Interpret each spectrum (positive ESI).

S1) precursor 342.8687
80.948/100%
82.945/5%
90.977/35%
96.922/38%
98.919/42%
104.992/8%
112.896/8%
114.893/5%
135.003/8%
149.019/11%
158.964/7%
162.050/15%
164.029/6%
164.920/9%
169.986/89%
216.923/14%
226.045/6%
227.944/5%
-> Reads as inorganic or metal-containing ion. This scan alone may not settle the call. (p = 0.77). Elutes at 17 s.

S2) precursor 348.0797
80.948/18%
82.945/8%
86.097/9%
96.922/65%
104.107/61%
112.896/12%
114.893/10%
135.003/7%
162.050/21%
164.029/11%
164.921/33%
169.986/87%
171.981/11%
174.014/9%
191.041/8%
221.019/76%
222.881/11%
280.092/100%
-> Fragments with one fitting formula: 104.107 C5H14NO+, 86.097 C5H12N+. Possible markers: 104.107 (choline). Elutes at 17 s.

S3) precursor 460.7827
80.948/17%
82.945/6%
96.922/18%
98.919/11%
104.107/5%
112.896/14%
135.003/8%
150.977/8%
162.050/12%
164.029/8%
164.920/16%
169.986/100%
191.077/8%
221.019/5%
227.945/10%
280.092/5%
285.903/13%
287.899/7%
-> Reads as inorganic or metal-containing ion. (p = 0.80). Elutes at 18 s.

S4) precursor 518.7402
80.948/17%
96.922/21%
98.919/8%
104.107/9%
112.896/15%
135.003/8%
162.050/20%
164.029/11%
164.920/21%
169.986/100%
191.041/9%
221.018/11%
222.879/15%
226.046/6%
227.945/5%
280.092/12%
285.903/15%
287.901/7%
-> Reads as inorganic or metal-containing ion. (p = 0.80). Elutes at 18 s.

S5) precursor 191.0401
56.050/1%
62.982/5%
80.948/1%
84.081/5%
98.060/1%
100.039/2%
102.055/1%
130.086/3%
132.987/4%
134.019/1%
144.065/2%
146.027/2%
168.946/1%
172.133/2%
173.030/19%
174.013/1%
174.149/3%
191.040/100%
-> Mass differences fit H2O to 173.030. Elutes at 18 s.

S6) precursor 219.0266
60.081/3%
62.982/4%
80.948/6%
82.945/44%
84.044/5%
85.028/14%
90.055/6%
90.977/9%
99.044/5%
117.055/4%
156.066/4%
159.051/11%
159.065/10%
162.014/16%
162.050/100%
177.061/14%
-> Best ion formula, uncertain: C6H12KO6+. Another ion of the same compound would help confirm this. Some main peaks are unassigned, so the spectrum may be mixed. Elutes at 18 s.

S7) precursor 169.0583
98.035/3%
109.076/10%
124.037/8% <C4H7NNaO2+>
124.087/45%
126.030/24%
141.041/27%
150.055/8%
151.048/100% <C5H8N2NaO2+>
152.010/8%
152.032/42% <C5H7NNaO3+>
169.057/12% <precursor>
-> Likely Glutamine, NC(=O)CCC(N)C(=O)O (C5H10N2O3, [M+Na]+). Likely class: Carboxylic acids and derivatives. (p = 0.81). Elutes at 19 s.
Ranked candidates for C5H10N2O3 [M+Na]+: Glutamine, NC(=O)CCC(N)C(=O)O, p=0.81; not listed, p=0.19

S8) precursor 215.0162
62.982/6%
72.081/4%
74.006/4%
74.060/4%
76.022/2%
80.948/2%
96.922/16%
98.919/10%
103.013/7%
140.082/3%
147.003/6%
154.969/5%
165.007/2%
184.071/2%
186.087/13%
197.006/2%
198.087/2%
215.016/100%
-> Best ion formula, uncertain: C6H8NaO7+. This scan alone may not settle the call. Elutes at 19 s.

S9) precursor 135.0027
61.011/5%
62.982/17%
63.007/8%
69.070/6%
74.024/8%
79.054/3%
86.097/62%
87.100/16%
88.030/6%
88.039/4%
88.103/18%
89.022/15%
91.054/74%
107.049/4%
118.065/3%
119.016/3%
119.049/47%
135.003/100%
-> No confident match or formula. Elutes at 20 s.

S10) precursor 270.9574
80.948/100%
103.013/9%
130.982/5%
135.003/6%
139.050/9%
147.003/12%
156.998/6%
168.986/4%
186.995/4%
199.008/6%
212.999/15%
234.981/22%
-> Reads as inorganic or metal-containing ion. (p = 0.80). Elutes at 21 s.

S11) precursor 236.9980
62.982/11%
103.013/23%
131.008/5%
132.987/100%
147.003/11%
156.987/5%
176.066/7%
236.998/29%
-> Ranked ion formulas (unconfirmed): C7H10O5PS+ 0.14. Elutes at 21 s.

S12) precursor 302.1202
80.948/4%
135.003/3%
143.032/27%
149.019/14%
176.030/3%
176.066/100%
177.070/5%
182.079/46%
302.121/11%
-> Best ion formula, uncertain: C11H21NNaO7+. Elutes at 21 s.

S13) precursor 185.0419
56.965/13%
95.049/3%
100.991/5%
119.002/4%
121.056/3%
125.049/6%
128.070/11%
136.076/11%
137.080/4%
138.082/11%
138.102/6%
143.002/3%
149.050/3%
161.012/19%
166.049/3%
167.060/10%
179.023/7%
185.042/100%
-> Best ion formula, uncertain: C6H10NaO5+. This scan alone may not settle the call. Elutes at 21 s.

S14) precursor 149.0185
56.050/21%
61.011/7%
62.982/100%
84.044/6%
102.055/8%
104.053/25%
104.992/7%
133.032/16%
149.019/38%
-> Unassigned. Elutes at 22 s.

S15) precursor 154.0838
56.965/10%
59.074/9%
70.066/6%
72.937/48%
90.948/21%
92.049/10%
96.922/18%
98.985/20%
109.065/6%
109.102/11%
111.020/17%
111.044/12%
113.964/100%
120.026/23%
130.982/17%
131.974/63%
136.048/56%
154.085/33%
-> Composition C6H13NNaO2+; not identified further. Another ion of the same compound would help confirm this. Elutes at 23 s.

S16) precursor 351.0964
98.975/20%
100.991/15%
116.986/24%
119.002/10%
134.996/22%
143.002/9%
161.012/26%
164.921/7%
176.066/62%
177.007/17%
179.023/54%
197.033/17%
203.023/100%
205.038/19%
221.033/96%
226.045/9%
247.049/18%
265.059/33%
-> Probably not a sample metabolite as such: calcium adduct ion, CaC12H23O9+. (p = 0.80). Elutes at 23 s.

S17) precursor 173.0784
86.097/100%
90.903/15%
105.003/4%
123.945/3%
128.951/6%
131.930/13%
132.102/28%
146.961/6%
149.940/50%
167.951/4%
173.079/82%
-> Reads as inorganic or metal-containing ion. This scan alone may not settle the call. (p = 0.78). Elutes at 24 s.

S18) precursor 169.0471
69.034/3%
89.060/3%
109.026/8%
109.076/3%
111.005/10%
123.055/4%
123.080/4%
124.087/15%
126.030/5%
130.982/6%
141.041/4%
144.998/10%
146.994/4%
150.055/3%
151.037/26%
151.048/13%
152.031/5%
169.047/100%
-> Best ion formula, uncertain: C6H10NaO4+. Elutes at 24 s.

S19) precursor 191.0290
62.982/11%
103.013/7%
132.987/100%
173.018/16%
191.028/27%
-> Reads as inorganic or metal-containing ion. (p = 0.80). Elutes at 24 s.

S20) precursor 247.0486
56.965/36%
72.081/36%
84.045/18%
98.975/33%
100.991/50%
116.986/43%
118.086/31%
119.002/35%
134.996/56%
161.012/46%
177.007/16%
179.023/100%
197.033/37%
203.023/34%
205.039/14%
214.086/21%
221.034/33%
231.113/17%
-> Probably not a sample metabolite as such: calcium adduct ion, CaC8H15O6+. (p = 0.95). Elutes at 24 s.

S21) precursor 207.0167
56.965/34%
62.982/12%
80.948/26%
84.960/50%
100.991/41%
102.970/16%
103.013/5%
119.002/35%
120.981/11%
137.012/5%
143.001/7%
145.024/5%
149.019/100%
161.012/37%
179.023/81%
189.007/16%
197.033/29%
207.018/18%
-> Probably not a sample metabolite as such: calcium adduct ion, CaC5H11O6+. (p = 0.76). Elutes at 25 s.

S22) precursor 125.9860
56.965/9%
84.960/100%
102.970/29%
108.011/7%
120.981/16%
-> Probably not a sample metabolite as such: calcium adduct ion, CaC3H4NO2+. (p = 0.65). Elutes at 25 s.

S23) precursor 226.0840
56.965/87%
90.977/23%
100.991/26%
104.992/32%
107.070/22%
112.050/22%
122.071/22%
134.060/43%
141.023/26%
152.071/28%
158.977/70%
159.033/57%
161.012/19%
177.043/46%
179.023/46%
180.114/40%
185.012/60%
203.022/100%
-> Probably not a sample metabolite as such: calcium adduct ion, CaC6H17N3O2Na+. (p = 0.52). Elutes at 25 s.

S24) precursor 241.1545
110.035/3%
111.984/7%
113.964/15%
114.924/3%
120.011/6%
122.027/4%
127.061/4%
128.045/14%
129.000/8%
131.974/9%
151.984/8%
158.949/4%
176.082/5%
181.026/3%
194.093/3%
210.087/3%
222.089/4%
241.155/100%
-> Composition C12H21N2O3+; not identified further. This scan alone may not settle the call. Elutes at 25 s.

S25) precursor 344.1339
85.028/16% <C4H5O2+>
107.049/11% <C7H7O+>
123.044/22% <C7H7O2+>
132.987/28%
136.076/42% <C8H10NO+>
147.045/13% <C9H7O2+>
149.019/100%
164.921/28%
165.055/80% <C9H9O3+>
176.066/14%
178.086/23% <C10H12NO2+>
182.081/86% <C9H12NO3+>
191.029/62%
224.092/37% <C11H14NO4+>
258.979/15%
280.117/14% <C14H18NO5+>
308.113/23% <C15H18NO6+>
326.124/17% <C15H20NO7+>
-> Ion C15H22NO8+, likely [M+H]+ of C15H21NO8; structure open. (p = 0.97). Elutes at 25 s.
Ranked candidates for C15H21NO8 [M+H]+: O=C(O)C(Cc1ccc(O)cc1)NC1OC(CO)C(O)C(O)C1O, p=0.30; O=CC(NC(Cc1ccc(O)cc1)C(=O)O)C(O)C(O)C(O)CO (in silico), p=0.05; N-(1-deoxy-fructopyranos-1-yl)-tyrosine betaine, O=C(O)C(Cc1ccc(O)cc1)NCC1(O)OCC(O)C(O)C1O, p=0.05; O=C(O)C(Cc1ccc(O)cc1)NC1(CO)OC(CO)C(O)C1O, p=0.03; not listed, p=0.57
